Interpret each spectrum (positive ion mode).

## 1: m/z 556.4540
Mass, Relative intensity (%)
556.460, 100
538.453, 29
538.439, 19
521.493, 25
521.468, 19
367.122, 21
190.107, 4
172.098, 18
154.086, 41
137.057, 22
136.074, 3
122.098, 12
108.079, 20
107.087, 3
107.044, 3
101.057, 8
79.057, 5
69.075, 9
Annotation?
Low-mass fragments fit 122.098 C8H12N+, 107.087 C8H11+. RT 616 s.

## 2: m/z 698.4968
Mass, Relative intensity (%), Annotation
698.488, 13, 
681.537, 9, 
681.467, 100, C40H66NaO7+ loss of NH3
680.659, 6, 
680.609, 14, 
663.580, 13, 
663.566, 6, 
663.515, 13, 
662.619, 10, 
644.620, 3, 
411.315, 3, 
355.229, 4, C23H31O3+
119.085, 44, C9H11+
What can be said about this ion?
Ion formula probably C40H69NNaO7+. This ion alone may not settle the call. Estimated probability 0.55. RT 616 s.

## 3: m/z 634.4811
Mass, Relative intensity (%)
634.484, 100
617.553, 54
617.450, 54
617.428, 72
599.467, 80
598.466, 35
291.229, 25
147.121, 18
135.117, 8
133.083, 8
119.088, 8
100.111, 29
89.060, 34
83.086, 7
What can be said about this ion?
Low-mass fragments fit 135.117 C10H15+, 100.111 C6H14N+, 89.060 C4H9O2+, 83.086 C6H11+. Commonly read as 89.060 (polyethylene glycol unit), though other structures fit. RT 618 s.

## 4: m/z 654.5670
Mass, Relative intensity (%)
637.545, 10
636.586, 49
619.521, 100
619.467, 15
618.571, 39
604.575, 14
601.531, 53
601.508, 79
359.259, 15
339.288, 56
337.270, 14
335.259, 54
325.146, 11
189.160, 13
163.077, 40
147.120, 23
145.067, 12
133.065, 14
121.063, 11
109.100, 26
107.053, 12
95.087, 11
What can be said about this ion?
Ion formula probably C39H76NO6+. RT 618 s.

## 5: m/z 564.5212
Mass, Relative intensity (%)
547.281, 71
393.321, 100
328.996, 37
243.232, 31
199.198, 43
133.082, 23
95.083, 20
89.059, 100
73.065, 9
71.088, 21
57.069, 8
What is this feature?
Low-mass fragments fit 89.059 C4H9O2+, 57.069 C4H9+. Commonly read as 89.059 (polyethylene glycol unit), though other structures fit. RT 618 s.

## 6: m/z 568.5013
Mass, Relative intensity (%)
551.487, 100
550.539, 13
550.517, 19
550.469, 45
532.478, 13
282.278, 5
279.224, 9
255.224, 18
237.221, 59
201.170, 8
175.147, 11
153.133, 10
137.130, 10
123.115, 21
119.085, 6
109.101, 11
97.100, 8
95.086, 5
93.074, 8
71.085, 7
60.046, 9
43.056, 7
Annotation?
Precursor loses 2 H2O to 532.478. Low-mass fragments fit 97.100 C7H13+, 95.086 C7H11+, 71.085 C5H11+. RT 618 s.

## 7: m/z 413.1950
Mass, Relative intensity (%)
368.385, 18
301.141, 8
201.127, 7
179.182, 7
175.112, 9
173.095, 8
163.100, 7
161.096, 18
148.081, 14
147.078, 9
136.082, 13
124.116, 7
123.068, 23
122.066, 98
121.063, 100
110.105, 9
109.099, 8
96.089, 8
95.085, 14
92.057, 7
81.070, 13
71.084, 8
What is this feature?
Low-mass fragments fit 81.070 C6H9+, 71.084 C5H11+. RT 622 s.

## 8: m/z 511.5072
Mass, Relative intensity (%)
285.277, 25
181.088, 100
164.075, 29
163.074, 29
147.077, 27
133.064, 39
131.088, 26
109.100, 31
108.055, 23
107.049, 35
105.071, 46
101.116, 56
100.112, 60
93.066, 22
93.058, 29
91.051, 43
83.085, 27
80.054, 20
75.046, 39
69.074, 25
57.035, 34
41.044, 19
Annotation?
Low-mass fragments fit 105.071 C8H9+, 100.112 C6H14N+, 83.085 C6H11+, 57.035 C3H5O+. RT 623 s.

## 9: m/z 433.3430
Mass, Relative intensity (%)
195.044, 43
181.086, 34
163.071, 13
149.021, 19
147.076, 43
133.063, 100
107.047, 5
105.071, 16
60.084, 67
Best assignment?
Ion formula probably C29H46NaO+. This ion alone may not settle the call. RT 626 s.

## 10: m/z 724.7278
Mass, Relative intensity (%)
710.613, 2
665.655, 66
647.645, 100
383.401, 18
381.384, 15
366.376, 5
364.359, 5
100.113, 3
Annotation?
Precursor loses C3H9N to 665.655. Tentative formulas, best first: C50H94NO+ (score 0.18, explains 69%). RT 631 s.

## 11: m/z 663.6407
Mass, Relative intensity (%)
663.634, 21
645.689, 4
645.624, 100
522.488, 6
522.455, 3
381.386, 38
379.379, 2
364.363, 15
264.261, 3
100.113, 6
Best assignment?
Composition C42H83N2O3+; not identified further. This ion alone may not settle the call. RT 633 s.

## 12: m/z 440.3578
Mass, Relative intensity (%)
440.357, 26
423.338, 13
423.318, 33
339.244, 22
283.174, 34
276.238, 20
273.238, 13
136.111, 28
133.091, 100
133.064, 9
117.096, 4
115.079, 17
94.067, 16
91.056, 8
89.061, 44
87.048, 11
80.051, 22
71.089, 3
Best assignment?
Ion formula probably C22H50NO7+. RT 634 s.

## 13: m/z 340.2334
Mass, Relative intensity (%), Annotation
323.211, 16, 
295.213, 100, C14H31O6+ loss of CH3NO
177.115, 9, 
145.132, 8, 
145.123, 4, 
133.086, 39, C6H13O3+
101.096, 20, C6H13O+
91.053, 4, C7H7+
89.061, 30, C4H9O2+
73.030, 54, C3H5O2+
60.084, 3, 
55.056, 5, C4H7+
45.043, 4, 
45.036, 6, 
What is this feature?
Likely formula C15H30O7 ([M+NH4]+, ion C15H34NO7+). Estimated probability 0.90. RT 637 s.
Possible structures for C15H30O7 [M+NH4]+ (probability): CCCCOCCOCCOCCOCCOCCOC=O (in silico), p=23%; something else, p=77%

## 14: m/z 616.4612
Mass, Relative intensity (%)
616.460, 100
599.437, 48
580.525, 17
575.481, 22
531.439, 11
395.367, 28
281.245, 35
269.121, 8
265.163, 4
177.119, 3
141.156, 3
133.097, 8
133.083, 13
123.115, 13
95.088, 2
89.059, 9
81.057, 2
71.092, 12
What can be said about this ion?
Precursor loses NH3 to 599.437. Low-mass fragments fit 89.059 C4H9O2+. Commonly read as 89.059 (polyethylene glycol unit), though other structures fit. RT 642 s.

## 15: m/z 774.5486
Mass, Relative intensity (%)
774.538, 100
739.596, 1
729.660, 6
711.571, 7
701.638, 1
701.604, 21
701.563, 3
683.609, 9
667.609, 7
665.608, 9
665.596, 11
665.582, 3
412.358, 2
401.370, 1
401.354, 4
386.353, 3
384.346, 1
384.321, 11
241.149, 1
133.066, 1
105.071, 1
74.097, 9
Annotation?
Low-mass fragments fit 105.071 C8H9+, 74.097 C4H12N+. RT 642 s.

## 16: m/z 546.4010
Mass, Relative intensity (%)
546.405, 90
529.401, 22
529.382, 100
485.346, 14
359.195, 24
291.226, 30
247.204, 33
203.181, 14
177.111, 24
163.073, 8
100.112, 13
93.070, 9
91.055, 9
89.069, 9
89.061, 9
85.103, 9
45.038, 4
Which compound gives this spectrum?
Low-mass fragments fit 100.112 C6H14N+, 93.070 C7H9+, 91.055 C7H7+, 89.061 C4H9O2+, 85.103 C6H13+. RT 643 s.

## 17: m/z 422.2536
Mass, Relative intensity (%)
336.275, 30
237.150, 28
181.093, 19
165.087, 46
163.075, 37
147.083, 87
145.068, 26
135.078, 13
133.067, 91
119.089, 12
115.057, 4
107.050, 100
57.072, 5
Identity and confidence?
Ion formula probably C23H36NO6+. This ion alone may not settle the call. RT 644 s.

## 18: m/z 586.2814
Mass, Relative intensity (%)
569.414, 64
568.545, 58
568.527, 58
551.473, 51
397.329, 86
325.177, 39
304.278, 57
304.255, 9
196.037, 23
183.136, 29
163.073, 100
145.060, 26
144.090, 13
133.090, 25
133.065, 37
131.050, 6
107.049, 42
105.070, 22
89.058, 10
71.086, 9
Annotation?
Low-mass fragments fit 145.060 C5H9N2O3+, 71.086 C5H11+. RT 646 s.

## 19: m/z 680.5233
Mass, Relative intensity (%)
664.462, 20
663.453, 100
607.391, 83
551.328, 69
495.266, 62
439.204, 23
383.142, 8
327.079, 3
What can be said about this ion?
Ion formula probably C41H71NNaO5+. This ion alone may not settle the call. Much of the strong signal is not assigned to this ion. RT 651 s.

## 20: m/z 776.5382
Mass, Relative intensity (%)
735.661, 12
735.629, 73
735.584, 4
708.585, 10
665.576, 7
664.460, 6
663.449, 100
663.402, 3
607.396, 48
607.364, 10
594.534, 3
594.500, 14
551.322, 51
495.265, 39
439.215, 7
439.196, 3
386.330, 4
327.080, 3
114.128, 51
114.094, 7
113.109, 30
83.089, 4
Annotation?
Low-mass fragments fit 114.128 C7H16N+, 113.109 C6H13N2+. RT 655 s.

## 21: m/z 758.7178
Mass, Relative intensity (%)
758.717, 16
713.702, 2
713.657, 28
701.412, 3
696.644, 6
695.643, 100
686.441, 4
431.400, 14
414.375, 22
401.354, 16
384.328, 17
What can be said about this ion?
Precursor loses C2H7N to 713.657. Tentative formulas, best first: C46H97NO4P+ (score 0.22, explains 79%). RT 655 s.

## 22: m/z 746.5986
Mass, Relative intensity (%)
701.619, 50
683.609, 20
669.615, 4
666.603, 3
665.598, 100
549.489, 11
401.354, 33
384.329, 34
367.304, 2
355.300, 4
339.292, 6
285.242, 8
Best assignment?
Tentative formulas, best first: C42H86NO5P2+ (score 0.14, explains 94%). RT 660 s.

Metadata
Source given for the study: unidentified soil organisms
Acquired on: TripleTOF 5600
Sample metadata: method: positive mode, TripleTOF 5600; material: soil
Study: Nitrogen deposition soil samples
